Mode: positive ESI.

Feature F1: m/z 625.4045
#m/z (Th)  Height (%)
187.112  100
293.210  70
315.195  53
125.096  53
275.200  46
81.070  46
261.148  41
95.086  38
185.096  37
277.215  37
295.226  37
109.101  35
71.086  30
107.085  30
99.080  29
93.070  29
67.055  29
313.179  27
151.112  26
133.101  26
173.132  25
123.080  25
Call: By mass alone: 173.132 C13H17+, 133.101 C10H13+, 109.101 C8H13+, 107.085 C8H11+, 95.086 C7H11+, 93.070 C7H9+, 81.070 C6H9+, 71.086 C5H11+, 67.055 C5H7+. Ranked ion formulas (unconfirmed): C33H57N2O9+ (score 0.08, explains 100%). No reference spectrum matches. Eluted at 314 s.

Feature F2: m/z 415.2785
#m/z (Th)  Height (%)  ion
165.091  100  C10H13O2+
95.086  21  C7H11+
119.086  20  C9H11+
81.070  19  C6H9+
205.122  19  C13H17O2+
109.101  17  C8H13+
203.107  13  C13H15O2+
149.096  12  C10H13O+
123.117  11  C9H15+
121.101  11
166.094  11
107.086  11  C8H11+
191.107  10  C12H15O2+
69.070  9  C5H9+
177.091  9  C11H13O2+
397.311  9
133.101  8  C10H13+
149.133  8  C11H17+
135.117  8  C10H15+
147.117  7  C11H15+
93.070  7  C7H9+
161.133  7  C12H17+
Call: Best ion formula, uncertain: C24H40NaO4+. Eluted at 321 s.
Ranked candidates for C24H40O4 [M+Na]+: Isodeoxycholic acid, CC(CCC(=O)O)C1CCC2C3C(O)CC4CCCCC4(C)C3CC(O)C12C, p=0.07 | CC(CCC(=O)O)C1CCC2C3CCC4CC(O)CCC4(C)C3C(O)CC12C, p=0.06 | CC(CCC(=O)O)C1CCC2C3CCC4(O)CC(O)CCC4(C)C3CCC12C, p=0.06 | CC(CCC(=O)O)C1CC(O)C2C3CCC4CC(O)CCC4(C)C3CCC12C, p=0.04 | 1beta,3alpha-Dihydroxy-5beta-cholan-24-oic Acid, CC(CCC(=O)O)C1CCC2C3CCC4CC(O)CC(O)C4(C)C3CCC12C, p=0.04 | other, p=0.73

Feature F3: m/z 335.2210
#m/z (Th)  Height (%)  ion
301.215  100
109.101  50  C8H13+
123.117  49  C9H15+
122.109  45
272.213  37  C19H28O+•
302.219  24
107.085  19  C8H11+
147.117  18  C11H15+
133.101  17  C10H13+
193.122  16  C12H17O2+
164.120  15  C11H16O+•
255.210  14  C19H27+
93.070  12  C7H9+
163.112  11  C11H15O+
148.125  11  C11H16+•
121.101  10
151.112  10  C10H15O+
271.205  10  C19H27O+
125.096  10  C8H13O+
273.217  9
145.101  9  C11H13+
217.122  9  C14H17O2+
Call: C20H31O4+; most likely C20H30O4 as [M+H]+. No structure assigned. Eluted at 312 s.
Ranked candidates for C20H30O4 [M+H]+: 9,13-Epidioxy-8(14)-abieten-18-oic acid, CC(C)C12C=C3CCC4C(C)(C(=O)O)CCCC4(C)C3(CC1)OO2, p=0.06 | CC(C)(OO)C1=CC2=CCC3C(C)(C(=O)O)CCCC3(C)C2CC1, p=0.05 | CC(C)C1=CC23CCC4C(C)(C(=O)O)CCCC4(C)C2CC1OO3, p=0.04 | other, p=0.85

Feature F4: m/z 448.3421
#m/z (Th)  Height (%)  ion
413.305  100  C27H41O3+
395.295  44  C27H39O2+
414.308  32
109.101  17  C8H13+
95.086  14  C7H11+
149.096  13  C10H13O+
396.298  13
81.069  12  C6H9+
377.284  10  C27H37O+
189.127  9  C13H17O+
121.101  8
97.101  8  C7H13+
89.059  7
431.317  6  C27H43O4+
135.117  6  C10H15+
253.195  6
159.117  6  C12H15+
269.189  6
107.086  6  C8H11+
69.069  5  C5H9+
123.117  5  C9H15+
133.101  5  C10H13+
Call: [M+NH4]+ of C27H42O4; a weak lead is CC(CCCC(C)C1CCC2C3C(O)CC4=CC(=O)CCC4(C)C3CCC12C)C(=O)O or something close to it. Eluted at 316 s.
Ranked candidates for C27H42O4 [M+NH4]+: CC(CCCC(C)C1CCC2C3C(O)CC4=CC(=O)CCC4(C)C3CCC12C)C(=O)O, p=0.27 | other, p=0.73

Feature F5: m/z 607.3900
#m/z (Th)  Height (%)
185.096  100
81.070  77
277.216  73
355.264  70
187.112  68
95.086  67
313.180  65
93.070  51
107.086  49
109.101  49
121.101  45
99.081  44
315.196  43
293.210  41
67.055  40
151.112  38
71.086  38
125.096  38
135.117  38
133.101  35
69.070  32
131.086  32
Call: By mass alone: 135.117 C10H15+, 133.101 C10H13+, 131.086 C10H11+, 109.101 C8H13+, 107.086 C8H11+, 95.086 C7H11+, 93.070 C7H9+, 81.070 C6H9+, 71.086 C5H11+, 69.070 C5H9+, 67.055 C5H7+. Ranked ion formulas (unconfirmed): C38H56O4P+ (score 0.11, explains 100%). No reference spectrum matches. Eluted at 306 s.

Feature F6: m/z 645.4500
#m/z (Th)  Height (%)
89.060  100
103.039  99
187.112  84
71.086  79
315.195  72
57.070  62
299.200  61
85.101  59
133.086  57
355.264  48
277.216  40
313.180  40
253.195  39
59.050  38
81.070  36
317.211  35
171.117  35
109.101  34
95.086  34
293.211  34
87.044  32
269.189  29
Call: By mass alone: 171.117 C13H15+, 109.101 C8H13+, 103.039 C4H7O3+, 95.086 C7H11+, 89.060 C4H9O2+, 87.044 C4H7O2+, 85.101 C6H13+, 81.070 C6H9+, 71.086 C5H11+, 59.050 C3H7O+, 57.070 C4H9+. Commonly read as 89.060 (polyethylene glycol unit), though other structures fit. No confident formula. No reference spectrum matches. Eluted at 319 s.

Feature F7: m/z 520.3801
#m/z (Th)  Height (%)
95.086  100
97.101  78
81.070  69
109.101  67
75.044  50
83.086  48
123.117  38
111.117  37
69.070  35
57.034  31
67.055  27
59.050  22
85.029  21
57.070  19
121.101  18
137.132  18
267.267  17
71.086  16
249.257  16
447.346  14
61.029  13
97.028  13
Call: By mass alone: 137.132 C10H17+, 123.117 C9H15+, 111.117 C8H15+, 109.101 C8H13+, 97.101 C7H13+, 95.086 C7H11+, 85.029 C4H5O2+, 83.086 C6H11+, 81.070 C6H9+, 75.044 C3H7O2+, 71.086 C5H11+, 69.070 C5H9+, 67.055 C5H7+, 61.029 C2H5O2+, 59.050 C3H7O+, 57.070 C4H9+, 57.034 C3H5O+. Ranked ion formulas (unconfirmed): C34H50NO3+ (score 0.29, explains 97%); C31H54NO3S+ (score 0.12, explains 97%). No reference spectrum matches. Eluted at 331 s.

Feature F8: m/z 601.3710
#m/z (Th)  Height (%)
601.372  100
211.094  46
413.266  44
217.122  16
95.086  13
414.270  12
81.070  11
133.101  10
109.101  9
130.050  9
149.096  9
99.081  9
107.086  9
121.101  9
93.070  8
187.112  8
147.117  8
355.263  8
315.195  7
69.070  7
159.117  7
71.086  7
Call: By mass alone: 159.117 C12H15+, 147.117 C11H15+, 133.101 C10H13+, 130.050 C5H8NO3+, 109.101 C8H13+, 107.086 C8H11+, 95.086 C7H11+, 93.070 C7H9+, 81.070 C6H9+, 71.086 C5H11+, 69.070 C5H9+. No confident formula. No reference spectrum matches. Eluted at 308 s.

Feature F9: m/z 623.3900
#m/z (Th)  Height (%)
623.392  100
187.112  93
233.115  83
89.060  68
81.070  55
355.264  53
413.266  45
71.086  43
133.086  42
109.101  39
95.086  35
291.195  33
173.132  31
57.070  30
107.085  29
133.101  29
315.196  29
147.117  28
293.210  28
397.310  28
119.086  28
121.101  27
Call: By mass alone: 173.132 C13H17+, 147.117 C11H15+, 133.101 C10H13+, 119.086 C9H11+, 109.101 C8H13+, 107.085 C8H11+, 95.086 C7H11+, 89.060 C4H9O2+, 81.070 C6H9+, 71.086 C5H11+, 57.070 C4H9+. Commonly read as 89.060 (polyethylene glycol unit), though other structures fit. No confident formula. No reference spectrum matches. Eluted at 320 s.

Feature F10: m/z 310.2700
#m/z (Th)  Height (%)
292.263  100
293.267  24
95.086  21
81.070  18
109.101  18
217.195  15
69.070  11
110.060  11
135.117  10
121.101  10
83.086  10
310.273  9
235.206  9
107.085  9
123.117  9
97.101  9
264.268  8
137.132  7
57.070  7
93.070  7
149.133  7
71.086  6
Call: By mass alone: 109.101 C8H13+, 107.085 C8H11+, 97.101 C7H13+, 95.086 C7H11+, 93.070 C7H9+, 83.086 C6H11+, 81.070 C6H9+, 71.086 C5H11+, 69.070 C5H9+, 57.070 C4H9+. No confident formula. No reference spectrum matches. Eluted at 327 s.

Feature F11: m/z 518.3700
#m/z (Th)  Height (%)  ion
95.085  100  C7H11+
81.070  77  C6H9+
109.101  73  C8H13+
121.101  51
135.117  48  C10H15+
67.055  44  C5H7+
69.070  43  C5H9+
97.101  35  C7H13+
83.086  35  C6H11+
89.060  33
123.117  30  C9H15+
93.070  30  C7H9+
339.289  27  C21H39O3+
247.242  27  C18H31+
57.070  26  C4H9+
107.086  26  C8H11+
71.086  26  C5H11+
187.112  25  C13H15O+
149.132  23  C11H17+
173.132  22  C13H17+
119.085  18  C9H11+
133.086  17
Call: Best ion formula, uncertain: C27H52NO8+. Another ion of the same compound would help confirm this. Eluted at 323 s.

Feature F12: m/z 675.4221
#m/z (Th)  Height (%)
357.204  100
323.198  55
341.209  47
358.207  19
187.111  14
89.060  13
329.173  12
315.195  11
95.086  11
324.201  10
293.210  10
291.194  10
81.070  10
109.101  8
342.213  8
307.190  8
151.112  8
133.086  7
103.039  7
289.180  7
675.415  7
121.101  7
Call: By mass alone: 109.101 C8H13+, 103.039 C4H7O3+, 95.086 C7H11+, 89.060 C4H9O2+, 81.070 C6H9+. No confident formula. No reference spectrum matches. Eluted at 312 s.

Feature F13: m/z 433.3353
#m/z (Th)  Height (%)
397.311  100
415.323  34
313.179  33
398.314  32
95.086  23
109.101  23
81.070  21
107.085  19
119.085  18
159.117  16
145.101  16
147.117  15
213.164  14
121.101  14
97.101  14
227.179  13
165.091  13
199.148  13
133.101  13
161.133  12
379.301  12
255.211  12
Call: Precursor loses H2O to 415.323. By mass alone: 161.133 C12H17+, 159.117 C12H15+, 147.117 C11H15+, 145.101 C11H13+, 133.101 C10H13+, 119.085 C9H11+, 109.101 C8H13+, 107.085 C8H11+, 97.101 C7H13+, 95.086 C7H11+, 81.070 C6H9+. No confident formula. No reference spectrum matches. Eluted at 313 s.

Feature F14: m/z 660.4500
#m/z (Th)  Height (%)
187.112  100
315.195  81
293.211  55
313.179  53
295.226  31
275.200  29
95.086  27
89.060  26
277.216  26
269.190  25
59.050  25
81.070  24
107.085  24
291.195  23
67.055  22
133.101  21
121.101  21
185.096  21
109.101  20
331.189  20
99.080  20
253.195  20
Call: By mass alone: 133.101 C10H13+, 109.101 C8H13+, 107.085 C8H11+, 95.086 C7H11+, 89.060 C4H9O2+, 81.070 C6H9+, 67.055 C5H7+, 59.050 C3H7O+. Commonly read as 89.060 (polyethylene glycol unit), though other structures fit. Ranked ion formulas (unconfirmed): C38H62NO8+ (score 0.18, explains 100%); C35H66NO8S+ (score 0.09, explains 100%). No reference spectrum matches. Eluted at 317 s.

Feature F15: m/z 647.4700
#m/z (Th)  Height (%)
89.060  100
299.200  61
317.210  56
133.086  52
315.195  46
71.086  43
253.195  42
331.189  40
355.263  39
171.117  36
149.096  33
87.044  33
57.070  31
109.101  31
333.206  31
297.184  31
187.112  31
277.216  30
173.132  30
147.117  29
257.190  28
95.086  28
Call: By mass alone: 173.132 C13H17+, 171.117 C13H15+, 147.117 C11H15+, 109.101 C8H13+, 95.086 C7H11+, 89.060 C4H9O2+, 87.044 C4H7O2+, 71.086 C5H11+, 57.070 C4H9+. Commonly read as 89.060 (polyethylene glycol unit), though other structures fit. Ranked ion formulas (unconfirmed): C35H67O10+ (score 0.21, explains 100%). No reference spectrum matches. Eluted at 323 s.

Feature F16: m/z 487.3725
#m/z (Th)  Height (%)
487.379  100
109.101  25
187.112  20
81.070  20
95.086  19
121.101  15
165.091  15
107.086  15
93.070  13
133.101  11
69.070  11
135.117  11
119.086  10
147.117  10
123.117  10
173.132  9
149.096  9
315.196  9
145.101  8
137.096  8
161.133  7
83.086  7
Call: By mass alone: 173.132 C13H17+, 161.133 C12H17+, 147.117 C11H15+, 145.101 C11H13+, 135.117 C10H15+, 133.101 C10H13+, 123.117 C9H15+, 119.086 C9H11+, 109.101 C8H13+, 107.086 C8H11+, 95.086 C7H11+, 93.070 C7H9+, 83.086 C6H11+, 81.070 C6H9+, 69.070 C5H9+. Ranked ion formulas (unconfirmed): C26H51N2O6+ (score 0.17, explains 96%). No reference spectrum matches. Eluted at 311 s.

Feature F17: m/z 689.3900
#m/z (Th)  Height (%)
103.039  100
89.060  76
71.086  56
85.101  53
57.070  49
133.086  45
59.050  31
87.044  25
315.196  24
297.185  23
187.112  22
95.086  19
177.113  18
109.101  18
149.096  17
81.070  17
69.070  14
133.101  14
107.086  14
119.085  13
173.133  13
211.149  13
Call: By mass alone: 173.133 C13H17+, 133.101 C10H13+, 119.085 C9H11+, 109.101 C8H13+, 107.086 C8H11+, 103.039 C4H7O3+, 95.086 C7H11+, 89.060 C4H9O2+, 87.044 C4H7O2+, 85.101 C6H13+, 81.070 C6H9+, 71.086 C5H11+, 69.070 C5H9+, 59.050 C3H7O+, 57.070 C4H9+. Commonly read as 89.060 (polyethylene glycol unit), though other structures fit. Ranked ion formulas (unconfirmed): C38H57O11+ (score 0.22, explains 100%). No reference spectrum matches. Eluted at 319 s.

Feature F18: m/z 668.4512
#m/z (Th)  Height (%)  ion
171.117  100  C13H15+
253.195  63  C19H25+
299.200  36  C20H27O2+
189.127  35  C13H17O+
317.210  30  C20H29O3+
297.184  27  C20H25O2+
335.219  25
89.060  25
301.215  22  C20H29O2+
351.214  22  C20H31O5+
173.132  20  C13H17+
271.205  19  C19H27O+
211.148  15  C16H19+
315.196  14  C20H27O3+
254.198  13
172.120  13
133.086  13
149.096  13  C10H13O+
133.101  12  C10H13+
353.229  12
355.189  11  C22H27O4+
109.101  11  C8H13+
Call: C40H62NO7+; most likely C40H58O7 as [M+NH4]+. No structure assigned. Eluted at 321 s.

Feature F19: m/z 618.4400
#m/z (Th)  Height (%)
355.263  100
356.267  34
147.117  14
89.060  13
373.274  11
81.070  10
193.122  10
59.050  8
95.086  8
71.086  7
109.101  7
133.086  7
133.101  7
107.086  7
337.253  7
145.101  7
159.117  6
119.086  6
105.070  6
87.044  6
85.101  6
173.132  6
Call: By mass alone: 173.132 C13H17+, 159.117 C12H15+, 147.117 C11H15+, 145.101 C11H13+, 133.101 C10H13+, 119.086 C9H11+, 109.101 C8H13+, 107.086 C8H11+, 105.070 C8H9+, 95.086 C7H11+, 89.060 C4H9O2+, 87.044 C4H7O2+, 85.101 C6H13+, 81.070 C6H9+, 71.086 C5H11+, 59.050 C3H7O+. No confident formula. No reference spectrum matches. Eluted at 320 s.

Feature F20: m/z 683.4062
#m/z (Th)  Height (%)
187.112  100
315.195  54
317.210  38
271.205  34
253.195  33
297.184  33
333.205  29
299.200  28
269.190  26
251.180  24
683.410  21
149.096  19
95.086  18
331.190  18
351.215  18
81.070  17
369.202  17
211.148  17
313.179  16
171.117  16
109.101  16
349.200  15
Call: By mass alone: 171.117 C13H15+, 109.101 C8H13+, 95.086 C7H11+, 81.070 C6H9+. Ranked ion formulas (unconfirmed): C40H60O7P+ (score 0.09, explains 100%). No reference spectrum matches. Eluted at 306 s.

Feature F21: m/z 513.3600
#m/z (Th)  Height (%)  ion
513.359  100  C32H49O5+ precursor
495.346  26  C32H47O4+
109.101  12  C8H13+
89.060  9
496.350  8
95.086  8  C7H11+
71.086  8  C5H11+
81.070  8  C6H9+
57.070  7  C4H9+
85.101  5  C6H13+
69.070  5  C5H9+
123.117  5  C9H15+
256.264  5
121.101  5
283.262  5  C18H35O2+
361.236  5  C22H33O4+
187.111  5  C13H15O+
107.086  4  C8H11+
133.101  4  C10H13+
93.070  4  C7H9+
99.081  4  C6H11O+
447.343  4
Call: Best ion formula, uncertain: C32H49O5+. This scan alone may not settle the call. Eluted at 318 s.

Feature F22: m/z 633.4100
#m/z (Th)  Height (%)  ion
315.195  100  C20H27O3+
317.211  89  C20H29O3+
173.132  84  C13H17+
299.199  73  C20H27O2+
253.195  73  C19H25+
109.101  69  C8H13+
355.263  64  C24H35O2+
95.086  59  C7H11+
107.086  58  C8H11+
81.070  56  C6H9+
271.205  51  C19H27O+
149.096  51  C10H13O+
147.117  51  C11H15+
297.186  50  C20H25O2+
187.111  50  C13H15O+
121.101  49
145.101  48  C11H13+
89.060  47
133.101  47  C10H13+
269.189  47  C19H25O+
211.148  47  C16H19+
93.070  42  C7H9+
Call: Best ion formula, uncertain: C40H57O6+. Eluted at 310 s.

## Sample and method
Organism or sample type: Rattus norvegicus
MS platform: Q Exactive
Sample: material: feces
Data set: ONR RatStudy
